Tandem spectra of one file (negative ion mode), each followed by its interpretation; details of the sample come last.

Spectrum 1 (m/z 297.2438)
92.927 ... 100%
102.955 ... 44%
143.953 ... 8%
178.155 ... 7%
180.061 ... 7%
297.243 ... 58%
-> Ion formula probably C18H33O3-. A better scan would help confirm this. Some main peaks are unassigned, so the spectrum may be mixed. The spectrum may be mixed. Observed at 1113 s. Collision energy 25.

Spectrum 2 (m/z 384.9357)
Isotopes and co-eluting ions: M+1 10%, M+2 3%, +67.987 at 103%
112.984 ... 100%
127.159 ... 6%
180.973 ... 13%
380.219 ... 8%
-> Reads as inorganic or metal-containing ion. Confidence 0.65. Observed at 1114 s. Collision energy 25.

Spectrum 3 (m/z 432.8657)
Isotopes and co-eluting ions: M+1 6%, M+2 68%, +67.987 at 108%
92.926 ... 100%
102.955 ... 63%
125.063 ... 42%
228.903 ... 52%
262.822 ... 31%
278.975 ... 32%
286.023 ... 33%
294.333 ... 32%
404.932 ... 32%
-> Reads as inorganic or metal-containing ion. Confidence 0.65. Observed at 1114 s. Collision energy 25.

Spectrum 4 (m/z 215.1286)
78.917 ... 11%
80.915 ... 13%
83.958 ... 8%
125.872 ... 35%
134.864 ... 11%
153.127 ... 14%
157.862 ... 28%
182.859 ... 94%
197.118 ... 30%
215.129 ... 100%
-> Ion formula probably C11H19O4-. A better scan would help confirm this. The spectrum may be mixed. Observed at 1114 s. Collision energy 25.

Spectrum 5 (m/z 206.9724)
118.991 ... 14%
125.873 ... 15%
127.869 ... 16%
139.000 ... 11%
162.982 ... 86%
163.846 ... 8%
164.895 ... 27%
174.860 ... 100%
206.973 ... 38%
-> Reads as inorganic or metal-containing ion. Confidence 0.80. Observed at 1114 s. Collision energy 25.

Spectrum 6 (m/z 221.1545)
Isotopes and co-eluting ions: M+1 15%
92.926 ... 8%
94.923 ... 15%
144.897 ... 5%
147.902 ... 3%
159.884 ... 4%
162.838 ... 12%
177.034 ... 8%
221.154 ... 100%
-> Composition C14H21O2-; not identified further. May be an in-source fragment. Observed at 1114 s. Collision energy 25.

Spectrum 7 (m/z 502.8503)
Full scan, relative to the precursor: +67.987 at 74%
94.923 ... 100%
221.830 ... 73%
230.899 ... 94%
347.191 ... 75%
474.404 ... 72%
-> Reads as inorganic or metal-containing ion. Confidence 0.65. Observed at 1115 s. Collision energy 25.

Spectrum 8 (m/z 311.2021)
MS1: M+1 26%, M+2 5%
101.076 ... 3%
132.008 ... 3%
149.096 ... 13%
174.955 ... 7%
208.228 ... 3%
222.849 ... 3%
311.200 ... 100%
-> Likely formula C21H28O2 ([M-H]-, ion C21H27O2-). Observed at 1115 s. Collision energy 25.

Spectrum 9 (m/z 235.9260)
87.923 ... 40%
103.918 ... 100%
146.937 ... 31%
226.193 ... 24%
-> Reads as inorganic or metal-containing ion. Confidence 0.65. The spectrum may be mixed. Observed at 1115 s. Collision energy 25.

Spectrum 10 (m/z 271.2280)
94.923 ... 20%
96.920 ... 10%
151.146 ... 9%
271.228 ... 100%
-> Ion formula probably C16H31O3-. The spectrum may be mixed. Observed at 1116 s. Collision energy 25.

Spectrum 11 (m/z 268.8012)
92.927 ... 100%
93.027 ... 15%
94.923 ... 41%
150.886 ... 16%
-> Reads as inorganic or metal-containing ion. Confidence 0.80. The spectrum may be mixed. Observed at 1116 s. Collision energy 25.

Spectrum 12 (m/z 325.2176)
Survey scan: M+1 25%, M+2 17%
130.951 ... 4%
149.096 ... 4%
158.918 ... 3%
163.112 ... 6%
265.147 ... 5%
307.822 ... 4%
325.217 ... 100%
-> Ion formula probably C22H29O2-. A better scan would help confirm this. Observed at 1117 s. Collision energy 25.

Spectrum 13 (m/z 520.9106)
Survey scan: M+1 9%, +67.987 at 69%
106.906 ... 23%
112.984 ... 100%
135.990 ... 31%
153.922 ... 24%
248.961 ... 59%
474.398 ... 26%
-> Reads as inorganic or metal-containing ion. Confidence 0.65. Observed at 1117 s. Collision energy 25.

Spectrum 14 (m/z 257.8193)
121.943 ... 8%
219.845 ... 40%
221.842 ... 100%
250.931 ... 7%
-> Reads as inorganic or metal-containing ion. Confidence 0.65. Observed at 1118 s. Collision energy 25.

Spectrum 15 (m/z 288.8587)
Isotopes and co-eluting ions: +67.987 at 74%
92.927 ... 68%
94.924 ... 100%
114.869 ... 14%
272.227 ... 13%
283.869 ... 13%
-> Reads as inorganic or metal-containing ion. Confidence 0.65. Observed at 1118 s. Collision energy 25.

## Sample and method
Mass spectrometer: Thermo Q Exactive Orbitrap
Method: negative ion mode
Run type: pooled QC
Sample metadata: sample source: Renal cancer cells (RCC4) Factor Value[Ion; material: Renal cancer cells (RCC4)
Title: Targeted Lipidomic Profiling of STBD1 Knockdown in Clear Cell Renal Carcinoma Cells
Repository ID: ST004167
